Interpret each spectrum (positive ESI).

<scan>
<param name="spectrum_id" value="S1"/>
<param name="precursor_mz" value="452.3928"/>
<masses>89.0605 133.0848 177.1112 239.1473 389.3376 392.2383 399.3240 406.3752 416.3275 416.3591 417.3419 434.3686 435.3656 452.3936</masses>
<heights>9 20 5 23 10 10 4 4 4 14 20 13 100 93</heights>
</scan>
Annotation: [M+NH4]+ of C24H50O6; a weak lead is CCCCCCCCCCCCCCOCCOCCOCCOCCOCCO or something close to it. It comes off at 1.5 min.
Candidates for C24H50O6 [M+NH4]+, with the chance of each: CCCCCCCCCCCCCCOCCOCCOCCOCCOCCO (0.36); not listed (0.64)
Fragment ions: 452.3936 C24H54NO6+ precursor; 435.3656 C24H51O6+ loss of NH3; 239.1473 C10H23O6+

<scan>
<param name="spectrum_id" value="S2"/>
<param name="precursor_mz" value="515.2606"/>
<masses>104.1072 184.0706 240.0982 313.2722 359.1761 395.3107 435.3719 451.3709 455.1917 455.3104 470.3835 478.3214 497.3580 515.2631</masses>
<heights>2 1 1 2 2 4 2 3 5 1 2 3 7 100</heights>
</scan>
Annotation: Fragments with one fitting formula: 104.1072 C5H14NO+. Often a marker: 104.1072 (choline); isomers are possible. No confident formula. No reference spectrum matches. It comes off at 1.5 min.

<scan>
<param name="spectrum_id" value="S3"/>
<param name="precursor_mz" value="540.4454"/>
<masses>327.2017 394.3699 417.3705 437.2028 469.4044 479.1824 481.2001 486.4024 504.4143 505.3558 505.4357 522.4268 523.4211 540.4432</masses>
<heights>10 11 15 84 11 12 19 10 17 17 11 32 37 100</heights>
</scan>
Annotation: No confident formula. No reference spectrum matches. It comes off at 1.6 min.

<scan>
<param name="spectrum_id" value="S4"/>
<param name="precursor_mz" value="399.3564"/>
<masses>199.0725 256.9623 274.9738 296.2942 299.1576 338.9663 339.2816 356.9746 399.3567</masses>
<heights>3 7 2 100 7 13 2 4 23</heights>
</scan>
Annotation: [M+H]+ of C23H46N2O3; probably pendecamaine, CCCCCCCCCCCCCCCC(=O)NCCC[N+](C)(C)CC(=O)[O-] or a near isomer. Likely class: Carboxylic acids and derivatives. It comes off at 1.6 min.
Candidates for C23H46N2O3 [M+H]+, with the chance of each: pendecamaine, CCCCCCCCCCCCCCCC(=O)NCCC[N+](C)(C)CC(=O)[O-] (0.79); not listed (0.21)
Fragment ions: 399.3567 C23H47N2O3+ precursor; 296.2942 C19H38NO+

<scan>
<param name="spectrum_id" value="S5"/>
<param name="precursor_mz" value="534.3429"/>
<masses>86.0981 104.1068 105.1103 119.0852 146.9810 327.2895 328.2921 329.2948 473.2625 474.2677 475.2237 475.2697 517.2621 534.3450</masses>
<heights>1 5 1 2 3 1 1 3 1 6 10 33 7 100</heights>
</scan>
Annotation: Precursor loses C3H9N to 475.2697. Fragments with one fitting formula: 119.0852 C9H11+, 104.1068 C5H14NO+. No confident formula. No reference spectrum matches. It comes off at 1.9 min.

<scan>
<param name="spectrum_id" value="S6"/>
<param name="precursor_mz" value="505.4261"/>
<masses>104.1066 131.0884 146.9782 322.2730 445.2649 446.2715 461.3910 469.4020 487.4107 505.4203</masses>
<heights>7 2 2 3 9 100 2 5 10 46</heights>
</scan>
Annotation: Best ion formula, uncertain: C32H57O4+. A better scan would help confirm this. It comes off at 2.0 min.

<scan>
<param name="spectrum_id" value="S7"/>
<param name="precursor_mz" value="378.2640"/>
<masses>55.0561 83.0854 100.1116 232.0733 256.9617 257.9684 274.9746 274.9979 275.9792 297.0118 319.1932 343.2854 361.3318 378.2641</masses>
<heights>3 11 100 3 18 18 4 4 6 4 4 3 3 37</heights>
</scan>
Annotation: Likely formula C22H35NO4 ([M+H]+, ion C22H36NO4+). It comes off at 2.0 min.
Fragment ions: 378.2641 C22H36NO4+ precursor; 100.1116 C6H14N+; 83.0854 C6H11+

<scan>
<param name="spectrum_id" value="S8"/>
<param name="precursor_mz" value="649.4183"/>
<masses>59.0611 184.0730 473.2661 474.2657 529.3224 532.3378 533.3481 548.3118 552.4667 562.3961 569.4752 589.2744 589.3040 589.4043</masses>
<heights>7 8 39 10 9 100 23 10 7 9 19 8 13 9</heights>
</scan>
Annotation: Fragments with one fitting formula: 59.0611 C2H7N2+. No confident formula. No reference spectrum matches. It comes off at 2.1 min.

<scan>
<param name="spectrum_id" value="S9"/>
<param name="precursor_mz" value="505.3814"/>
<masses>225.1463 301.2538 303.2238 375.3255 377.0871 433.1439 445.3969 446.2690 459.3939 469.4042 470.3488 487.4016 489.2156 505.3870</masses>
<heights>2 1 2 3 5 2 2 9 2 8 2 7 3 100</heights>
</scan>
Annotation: Precursor loses HCl to 469.4042. No confident formula. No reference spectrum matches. It comes off at 2.2 min.

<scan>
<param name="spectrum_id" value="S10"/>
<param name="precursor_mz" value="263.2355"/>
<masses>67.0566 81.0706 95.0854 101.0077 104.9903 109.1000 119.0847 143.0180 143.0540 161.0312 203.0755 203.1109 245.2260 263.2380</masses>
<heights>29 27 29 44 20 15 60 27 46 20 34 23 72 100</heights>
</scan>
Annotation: Best ion formula, uncertain: C18H31O+. It comes off at 2.2 min.

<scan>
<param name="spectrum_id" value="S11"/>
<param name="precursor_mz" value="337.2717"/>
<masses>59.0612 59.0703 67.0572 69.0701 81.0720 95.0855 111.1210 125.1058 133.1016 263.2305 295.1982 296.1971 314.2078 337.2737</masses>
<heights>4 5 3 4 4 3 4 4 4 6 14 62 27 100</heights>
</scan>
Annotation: Best ion formula, uncertain: C21H37O3+. A better scan would help confirm this. It comes off at 2.2 min.

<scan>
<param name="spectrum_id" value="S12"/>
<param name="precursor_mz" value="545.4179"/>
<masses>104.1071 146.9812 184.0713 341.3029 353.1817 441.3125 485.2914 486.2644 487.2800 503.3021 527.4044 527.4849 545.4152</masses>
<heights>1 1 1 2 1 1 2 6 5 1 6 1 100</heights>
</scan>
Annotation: Precursor loses H2O to 527.4044. Fragments with one fitting formula: 104.1071 C5H14NO+. Often a marker: 104.1071 (choline); isomers are possible. No confident formula. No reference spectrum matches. It comes off at 2.3 min.

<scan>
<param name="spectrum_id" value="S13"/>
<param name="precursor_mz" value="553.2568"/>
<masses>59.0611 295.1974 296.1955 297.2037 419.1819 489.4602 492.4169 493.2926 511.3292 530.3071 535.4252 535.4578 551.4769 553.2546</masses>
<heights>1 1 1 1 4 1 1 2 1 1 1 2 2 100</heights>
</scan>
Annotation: Best ion formula, uncertain: C33H38NaO6+. Another ion of the same compound would help confirm this. It comes off at 2.3 min.

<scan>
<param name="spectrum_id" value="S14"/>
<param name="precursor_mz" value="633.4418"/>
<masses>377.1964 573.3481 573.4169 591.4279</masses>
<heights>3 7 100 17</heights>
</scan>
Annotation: Precursor loses C2H2O to 591.4279, C2H4O2 to 573.4169. No confident formula. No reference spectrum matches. It comes off at 2.3 min.

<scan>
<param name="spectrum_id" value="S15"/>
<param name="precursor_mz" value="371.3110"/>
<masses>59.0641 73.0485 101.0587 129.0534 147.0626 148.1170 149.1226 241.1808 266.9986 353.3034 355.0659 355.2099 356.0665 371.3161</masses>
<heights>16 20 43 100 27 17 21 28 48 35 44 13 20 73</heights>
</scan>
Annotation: No confident formula. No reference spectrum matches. It comes off at 2.9 min.

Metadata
Species: Homo sapiens
Study design: Serum lipidomics of patients with secondary progressive multiple sclerosis (SPMS) compared with benign multiple sclerosis (BMS). The aim is to find lipid biomarkers that distinguish SPMS from BMS. Pooled plasma, lipid standards and experiment pool runs serve as controls.
Preparation in this study: Serum lipid extraction.
Sample: method: LC-QTOF positive mode; material: serum; clinical group: benign multiple sclerosis
Data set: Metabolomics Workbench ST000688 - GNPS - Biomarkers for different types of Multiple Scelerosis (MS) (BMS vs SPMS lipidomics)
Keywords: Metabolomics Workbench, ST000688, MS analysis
